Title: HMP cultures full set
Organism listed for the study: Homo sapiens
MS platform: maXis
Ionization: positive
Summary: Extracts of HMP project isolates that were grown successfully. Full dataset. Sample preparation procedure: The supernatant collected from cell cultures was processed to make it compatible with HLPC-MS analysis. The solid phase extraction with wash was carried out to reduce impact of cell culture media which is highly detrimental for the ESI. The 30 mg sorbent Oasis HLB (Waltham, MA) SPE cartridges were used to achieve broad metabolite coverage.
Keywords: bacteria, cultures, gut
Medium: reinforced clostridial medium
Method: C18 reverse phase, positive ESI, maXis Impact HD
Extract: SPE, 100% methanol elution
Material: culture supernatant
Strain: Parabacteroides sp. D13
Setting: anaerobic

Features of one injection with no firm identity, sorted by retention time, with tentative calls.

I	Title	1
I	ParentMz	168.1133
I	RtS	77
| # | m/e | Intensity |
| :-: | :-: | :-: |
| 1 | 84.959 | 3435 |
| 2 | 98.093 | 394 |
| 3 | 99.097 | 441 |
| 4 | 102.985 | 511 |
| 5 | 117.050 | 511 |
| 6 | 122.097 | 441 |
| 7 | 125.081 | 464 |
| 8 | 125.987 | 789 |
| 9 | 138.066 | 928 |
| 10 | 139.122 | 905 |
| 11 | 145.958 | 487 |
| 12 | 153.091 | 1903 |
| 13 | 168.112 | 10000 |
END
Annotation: Composition C8H14N3O+; not identified further. A better scan would help confirm this.

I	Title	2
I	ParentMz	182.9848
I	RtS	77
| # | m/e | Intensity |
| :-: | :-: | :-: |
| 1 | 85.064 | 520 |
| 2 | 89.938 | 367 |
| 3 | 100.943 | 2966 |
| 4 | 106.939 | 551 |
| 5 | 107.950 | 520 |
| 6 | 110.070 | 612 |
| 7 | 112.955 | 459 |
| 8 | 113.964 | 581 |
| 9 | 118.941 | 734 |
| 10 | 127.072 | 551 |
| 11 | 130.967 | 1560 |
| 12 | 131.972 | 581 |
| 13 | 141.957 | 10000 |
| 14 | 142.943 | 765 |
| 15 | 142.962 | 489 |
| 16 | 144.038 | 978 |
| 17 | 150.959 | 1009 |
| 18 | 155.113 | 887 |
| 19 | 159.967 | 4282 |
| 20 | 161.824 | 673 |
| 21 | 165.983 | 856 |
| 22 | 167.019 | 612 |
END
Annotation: Likely inorganic or metal-containing ion.

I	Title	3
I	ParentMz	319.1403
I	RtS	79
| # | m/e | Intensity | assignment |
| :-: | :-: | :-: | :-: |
| 1 | 76.038 | 1492 |  |
| 2 | 87.097 | 1886 |  |
| 3 | 95.068 | 1536 |  |
| 4 | 110.070 | 5615 | C5H8N3+ |
| 5 | 112.089 | 1272 |  |
| 6 | 120.082 | 1666 |  |
| 7 | 122.060 | 10000 | C7H8NO+ |
| 8 | 136.079 | 1886 |  |
| 9 | 146.060 | 2106 | C9H8NO+ |
| 10 | 152.039 | 1184 |  |
| 11 | 156.077 | 3508 | C6H10N3O2+ |
| 12 | 158.082 | 1184 | C7H12NO3+ |
| 13 | 160.091 | 1622 |  |
| 14 | 164.071 | 5396 | C9H10NO2+ |
| 15 | 166.072 | 1360 |  |
| 16 | 172.085 | 2764 |  |
| 17 | 208.041 | 1360 |  |
| 18 | 231.124 | 6929 | C12H15N4O+ |
| 19 | 232.122 | 1404 |  |
| 20 | 238.091 | 1404 |  |
| 21 | 239.078 | 1316 | C9H11N4O4+ |
| 22 | 254.120 | 1316 |  |
| 23 | 258.068 | 1228 |  |
| 24 | 273.134 | 4429 | C14H17N4O2+ |
| 25 | 277.132 | 6797 |  |
| 26 | 279.030 | 1666 |  |
| 27 | 301.128 | 2018 | C15H17N4O3+ |
| 28 | 319.137 | 9121 | precursor |
END
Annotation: Best ion formula, uncertain: C15H19N4O4+.
Ranked candidates for C15H18N4O4 [M+H]+: YH dipeptide, NC(Cc1ccc(O)cc1)C(=O)NC(Cc1cnc[nH]1)C(=O)O, p=0.20 | histidyltyrosine, NC(Cc1cnc[nH]1)C(=O)NC(Cc1ccc(O)cc1)C(=O)O, p=0.05 | O=Cc1cccn1CCCC(=O)NC(Cc1cnc[nH]1)C(=O)O (in silico), p=0.03 | something else, p=0.72

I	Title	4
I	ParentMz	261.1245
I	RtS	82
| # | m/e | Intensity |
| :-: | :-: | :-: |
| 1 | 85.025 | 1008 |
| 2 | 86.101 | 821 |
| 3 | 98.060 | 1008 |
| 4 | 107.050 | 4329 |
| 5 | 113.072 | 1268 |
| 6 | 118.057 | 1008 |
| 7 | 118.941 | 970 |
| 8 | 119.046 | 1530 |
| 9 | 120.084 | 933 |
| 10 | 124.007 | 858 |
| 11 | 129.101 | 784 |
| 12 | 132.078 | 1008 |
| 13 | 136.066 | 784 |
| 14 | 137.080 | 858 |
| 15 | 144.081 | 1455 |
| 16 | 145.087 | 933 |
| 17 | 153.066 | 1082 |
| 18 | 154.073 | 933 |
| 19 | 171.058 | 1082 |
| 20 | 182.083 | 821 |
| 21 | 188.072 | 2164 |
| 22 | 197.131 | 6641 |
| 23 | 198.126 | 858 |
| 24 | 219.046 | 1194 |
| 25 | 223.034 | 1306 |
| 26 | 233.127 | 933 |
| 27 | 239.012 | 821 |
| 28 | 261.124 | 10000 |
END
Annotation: Composition C14H17N2O3+; not identified further. A better scan would help confirm this.

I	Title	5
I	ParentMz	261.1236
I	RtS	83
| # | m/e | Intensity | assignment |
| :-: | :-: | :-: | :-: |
| 1 | 84.082 | 602 | C5H10N+ |
| 2 | 85.041 | 575 | C3H5N2O+ |
| 3 | 86.056 | 479 |  |
| 4 | 86.089 | 383 |  |
| 5 | 98.061 | 739 | C5H8NO+ |
| 6 | 107.048 | 2996 | C7H7O+ |
| 7 | 120.088 | 793 |  |
| 8 | 128.051 | 520 |  |
| 9 | 129.101 | 533 | C6H13N2O+ |
| 10 | 130.066 | 1477 | C9H8N+ |
| 11 | 132.082 | 383 | C9H10N+ |
| 12 | 136.076 | 4119 | C8H10NO+ |
| 13 | 142.065 | 643 | C10H8N+ |
| 14 | 144.079 | 684 | C10H10N+ |
| 15 | 146.077 | 438 |  |
| 16 | 153.049 | 397 |  |
| 17 | 154.072 | 903 | C7H10N2O2+• |
| 18 | 155.082 | 1779 | C7H11N2O2+ |
| 19 | 158.120 | 383 |  |
| 20 | 159.086 | 684 |  |
| 21 | 188.074 | 2189 |  |
| 22 | 189.071 | 753 |  |
| 23 | 197.127 | 3364 |  |
| 24 | 205.094 | 1190 |  |
| 25 | 216.121 | 766 |  |
| 26 | 233.128 | 930 | C13H17N2O2+ |
| 27 | 236.911 | 397 |  |
| 28 | 261.123 | 10000 | precursor |
END
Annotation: Tentatively cyclo(tyrosyl-prolyl), O=C1NC(Cc2ccc(O)cc2)C(=O)N2CCCC12 or a related isomer (C14H16N2O3, [M+H]+).
Ranked candidates for C14H16N2O3 [M+H]+: cyclo(tyrosyl-prolyl), O=C1NC(Cc2ccc(O)cc2)C(=O)N2CCCC12, p=0.67 | O=C1NC2CCCN(C2=O)C1Cc1ccc(O)cc1, p=0.03 | something else, p=0.30

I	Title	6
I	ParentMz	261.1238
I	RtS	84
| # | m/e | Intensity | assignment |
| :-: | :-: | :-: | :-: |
| 1 | 83.048 | 531 | C5H7O+ |
| 2 | 84.084 | 614 |  |
| 3 | 107.049 | 3616 | C7H7O+ |
| 4 | 113.078 | 696 |  |
| 5 | 115.028 | 580 |  |
| 6 | 118.065 | 912 | C8H8N+ |
| 7 | 129.102 | 713 | C6H13N2O+ |
| 8 | 130.063 | 1343 |  |
| 9 | 132.079 | 2720 |  |
| 10 | 136.074 | 2786 | C8H10NO+ |
| 11 | 141.099 | 945 |  |
| 12 | 142.064 | 829 | C10H8N+ |
| 13 | 146.055 | 1028 |  |
| 14 | 147.064 | 912 |  |
| 15 | 154.077 | 730 | C12H10+• |
| 16 | 154.098 | 580 |  |
| 17 | 155.081 | 2073 | C7H11N2O2+ |
| 18 | 159.089 | 564 |  |
| 19 | 170.064 | 1907 |  |
| 20 | 188.069 | 1775 | C11H10NO2+ |
| 21 | 188.133 | 680 |  |
| 22 | 189.079 | 945 | C11H11NO2+• |
| 23 | 197.127 | 1609 |  |
| 24 | 205.095 | 1244 |  |
| 25 | 216.112 | 1924 |  |
| 26 | 233.129 | 2455 | C13H17N2O2+ |
| 27 | 244.107 | 846 |  |
| 28 | 261.121 | 10000 | precursor |
END
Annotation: Likely formula C14H16N2O3 ([M+H]+, ion C14H17N2O3+).

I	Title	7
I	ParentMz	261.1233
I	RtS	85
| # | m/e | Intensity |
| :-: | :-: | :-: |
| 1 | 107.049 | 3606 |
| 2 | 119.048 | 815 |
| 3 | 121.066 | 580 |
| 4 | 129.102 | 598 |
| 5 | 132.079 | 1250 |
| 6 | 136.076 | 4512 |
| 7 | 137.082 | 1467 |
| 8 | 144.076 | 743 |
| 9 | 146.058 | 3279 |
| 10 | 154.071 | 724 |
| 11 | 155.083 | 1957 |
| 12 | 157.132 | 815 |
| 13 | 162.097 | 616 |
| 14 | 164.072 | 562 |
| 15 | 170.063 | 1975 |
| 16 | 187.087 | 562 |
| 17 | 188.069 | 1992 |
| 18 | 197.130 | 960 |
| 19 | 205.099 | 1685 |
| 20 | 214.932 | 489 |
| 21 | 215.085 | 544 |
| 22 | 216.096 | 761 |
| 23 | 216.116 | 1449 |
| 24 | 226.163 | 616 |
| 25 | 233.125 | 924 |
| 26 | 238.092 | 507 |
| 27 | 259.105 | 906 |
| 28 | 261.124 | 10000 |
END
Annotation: Tentatively cyclo(tyrosyl-prolyl), O=C1NC(Cc2ccc(O)cc2)C(=O)N2CCCC12 or a related isomer (C14H16N2O3, [M+H]+).

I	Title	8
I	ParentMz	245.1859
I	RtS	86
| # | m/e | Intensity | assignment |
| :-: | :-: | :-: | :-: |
| 1 | 84.080 | 344 |  |
| 2 | 86.096 | 10000 | C5H12N+ |
| 3 | 87.100 | 602 |  |
| 4 | 91.055 | 495 | C7H7+ |
| 5 | 120.081 | 430 | C8H10N+ |
| 6 | 129.104 | 860 |  |
| 7 | 132.105 | 1312 |  |
| 8 | 144.085 | 366 |  |
| 9 | 148.116 | 366 |  |
| 10 | 154.073 | 839 |  |
| 11 | 186.137 | 688 |  |
| 12 | 187.100 | 430 |  |
| 13 | 219.958 | 495 |  |
| 14 | 245.189 | 1140 |  |
END
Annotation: Likely formula C12H24N2O3 ([M+H]+, ion C12H25N2O3+). A better scan would help confirm this.
Ranked candidates for C12H24N2O3 [M+H]+: Leucylleucine, CC(C)CC(N)C(=O)NC(CC(C)C)C(=O)O, p=0.09 | H-Leu-Ile-OH, CCC(C)C(NC(=O)C(N)CC(C)C)C(=O)O, p=0.08 | H-Ile-Leu-OH, CCC(C)C(N)C(=O)NC(CC(C)C)C(=O)O, p=0.03 | something else, p=0.80
